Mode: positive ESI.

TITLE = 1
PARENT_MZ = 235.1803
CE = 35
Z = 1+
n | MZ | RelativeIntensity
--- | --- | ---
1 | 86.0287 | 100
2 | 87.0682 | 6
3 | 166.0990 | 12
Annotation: Ion formula probably C14H23N2O+. Some main peaks are unassigned, so the spectrum may be mixed. Observed at 0.3 min.

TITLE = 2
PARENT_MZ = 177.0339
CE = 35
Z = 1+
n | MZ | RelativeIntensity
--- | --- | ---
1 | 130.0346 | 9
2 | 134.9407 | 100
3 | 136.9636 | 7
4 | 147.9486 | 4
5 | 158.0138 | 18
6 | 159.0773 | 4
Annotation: Likely inorganic or metal-containing ion. This scan alone may not settle the call. Confidence 0.78. Observed at 0.3 min.

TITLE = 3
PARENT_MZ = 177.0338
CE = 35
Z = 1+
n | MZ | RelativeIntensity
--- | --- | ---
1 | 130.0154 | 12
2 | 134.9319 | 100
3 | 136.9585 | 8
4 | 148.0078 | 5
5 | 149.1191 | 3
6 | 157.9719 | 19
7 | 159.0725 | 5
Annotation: Likely inorganic or metal-containing ion. This scan alone may not settle the call. Confidence 0.78. Observed at 0.2 min.

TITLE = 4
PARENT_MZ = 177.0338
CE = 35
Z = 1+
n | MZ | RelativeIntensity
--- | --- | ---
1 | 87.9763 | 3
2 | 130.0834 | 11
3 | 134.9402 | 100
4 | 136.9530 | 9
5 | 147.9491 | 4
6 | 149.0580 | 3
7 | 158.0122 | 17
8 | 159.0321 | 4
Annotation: Likely inorganic or metal-containing ion. This scan alone may not settle the call. Confidence 0.78. Observed at 0.1 min.

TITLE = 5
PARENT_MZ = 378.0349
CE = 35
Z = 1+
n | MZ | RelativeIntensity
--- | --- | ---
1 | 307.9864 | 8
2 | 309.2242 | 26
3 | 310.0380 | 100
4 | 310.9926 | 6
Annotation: Likely inorganic or metal-containing ion. This scan alone may not settle the call. Confidence 0.78. Observed at 0.1 min.

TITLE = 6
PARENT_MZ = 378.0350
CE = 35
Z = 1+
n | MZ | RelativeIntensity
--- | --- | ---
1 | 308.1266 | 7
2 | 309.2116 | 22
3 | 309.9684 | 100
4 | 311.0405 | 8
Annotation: Likely inorganic or metal-containing ion. This scan alone may not settle the call. Confidence 0.78. Observed at 0.3 min.

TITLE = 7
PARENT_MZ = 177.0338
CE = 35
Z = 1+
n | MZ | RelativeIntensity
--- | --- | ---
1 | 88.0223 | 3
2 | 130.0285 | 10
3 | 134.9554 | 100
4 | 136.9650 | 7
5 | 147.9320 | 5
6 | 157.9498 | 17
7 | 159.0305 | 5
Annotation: Likely inorganic or metal-containing ion. This scan alone may not settle the call. Confidence 0.78. Observed at 0.1 min.

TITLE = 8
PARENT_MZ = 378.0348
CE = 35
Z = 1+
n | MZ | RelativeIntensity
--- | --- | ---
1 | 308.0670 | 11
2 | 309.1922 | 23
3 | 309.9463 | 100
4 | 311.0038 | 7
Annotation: Likely inorganic or metal-containing ion. This scan alone may not settle the call. Confidence 0.78. Observed at 0.1 min.

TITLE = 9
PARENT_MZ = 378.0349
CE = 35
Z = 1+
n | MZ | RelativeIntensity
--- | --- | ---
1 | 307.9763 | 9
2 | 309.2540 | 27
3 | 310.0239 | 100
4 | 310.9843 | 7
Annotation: Likely inorganic or metal-containing ion. This scan alone may not settle the call. Confidence 0.78. Observed at 0.2 min.

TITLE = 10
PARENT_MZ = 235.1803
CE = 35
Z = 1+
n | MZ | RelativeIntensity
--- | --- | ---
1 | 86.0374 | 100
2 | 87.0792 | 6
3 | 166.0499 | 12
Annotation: Ion formula probably C14H23N2O+. Some main peaks are unassigned, so the spectrum may be mixed. Observed at 0.2 min.

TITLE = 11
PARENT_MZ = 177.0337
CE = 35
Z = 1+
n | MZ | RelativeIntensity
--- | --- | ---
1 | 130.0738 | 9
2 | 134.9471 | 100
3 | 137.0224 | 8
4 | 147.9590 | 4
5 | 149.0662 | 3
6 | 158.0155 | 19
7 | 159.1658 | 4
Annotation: Likely inorganic or metal-containing ion. Confidence 0.80. Observed at 0.0 min.

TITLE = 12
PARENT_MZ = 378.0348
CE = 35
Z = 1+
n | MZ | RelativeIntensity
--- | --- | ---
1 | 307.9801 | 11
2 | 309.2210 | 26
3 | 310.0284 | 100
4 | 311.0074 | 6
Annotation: Likely inorganic or metal-containing ion. This scan alone may not settle the call. Confidence 0.78. Observed at 0.0 min.

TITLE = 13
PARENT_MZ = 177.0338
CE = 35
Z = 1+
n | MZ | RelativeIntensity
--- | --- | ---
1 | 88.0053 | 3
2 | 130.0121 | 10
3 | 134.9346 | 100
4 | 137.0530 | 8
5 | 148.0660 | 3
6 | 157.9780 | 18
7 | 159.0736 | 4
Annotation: Likely inorganic or metal-containing ion. Confidence 0.80. Observed at 0.2 min.

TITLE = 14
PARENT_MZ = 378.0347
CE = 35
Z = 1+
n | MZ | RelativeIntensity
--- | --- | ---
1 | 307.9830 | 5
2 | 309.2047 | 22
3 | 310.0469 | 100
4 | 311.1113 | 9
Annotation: Likely inorganic or metal-containing ion. This scan alone may not settle the call. Confidence 0.78. Observed at 0.1 min.

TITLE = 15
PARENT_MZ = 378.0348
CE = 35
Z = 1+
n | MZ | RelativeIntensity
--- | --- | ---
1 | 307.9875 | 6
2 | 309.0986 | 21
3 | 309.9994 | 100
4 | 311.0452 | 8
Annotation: Likely inorganic or metal-containing ion. This scan alone may not settle the call. Confidence 0.78. Observed at 0.3 min.

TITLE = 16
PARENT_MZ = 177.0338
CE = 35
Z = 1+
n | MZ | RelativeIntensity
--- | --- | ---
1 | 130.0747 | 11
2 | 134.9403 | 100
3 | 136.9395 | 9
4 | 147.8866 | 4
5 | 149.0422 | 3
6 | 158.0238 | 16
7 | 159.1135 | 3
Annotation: Likely inorganic or metal-containing ion. This scan alone may not settle the call. Confidence 0.78. Observed at 0.2 min.

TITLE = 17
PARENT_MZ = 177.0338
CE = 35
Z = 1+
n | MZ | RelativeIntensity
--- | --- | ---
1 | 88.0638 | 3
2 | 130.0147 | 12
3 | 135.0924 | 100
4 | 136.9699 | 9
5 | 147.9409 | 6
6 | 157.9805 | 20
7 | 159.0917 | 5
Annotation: Likely inorganic or metal-containing ion. This scan alone may not settle the call. Confidence 0.78. Observed at 0.2 min.

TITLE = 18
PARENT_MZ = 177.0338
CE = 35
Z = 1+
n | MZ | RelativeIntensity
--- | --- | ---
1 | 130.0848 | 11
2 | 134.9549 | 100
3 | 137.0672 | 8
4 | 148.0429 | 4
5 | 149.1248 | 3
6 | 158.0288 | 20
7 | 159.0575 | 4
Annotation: Likely inorganic or metal-containing ion. This scan alone may not settle the call. Confidence 0.78. Observed at 0.1 min.

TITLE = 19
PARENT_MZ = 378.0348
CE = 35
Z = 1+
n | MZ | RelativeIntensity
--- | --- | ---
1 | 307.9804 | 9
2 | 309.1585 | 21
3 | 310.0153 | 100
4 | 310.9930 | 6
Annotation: Likely inorganic or metal-containing ion. This scan alone may not settle the call. Confidence 0.78. Observed at 0.2 min.

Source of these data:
Listed for the study as a whole: Jatropha curcas, blank sample
Acquired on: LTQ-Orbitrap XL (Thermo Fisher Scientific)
Sample: dev stage: stage 1 (female flower-buds); isolate: KDRI2022_SE15_JC0001; tissue: fruit; organism: Jatropha curcas
Title: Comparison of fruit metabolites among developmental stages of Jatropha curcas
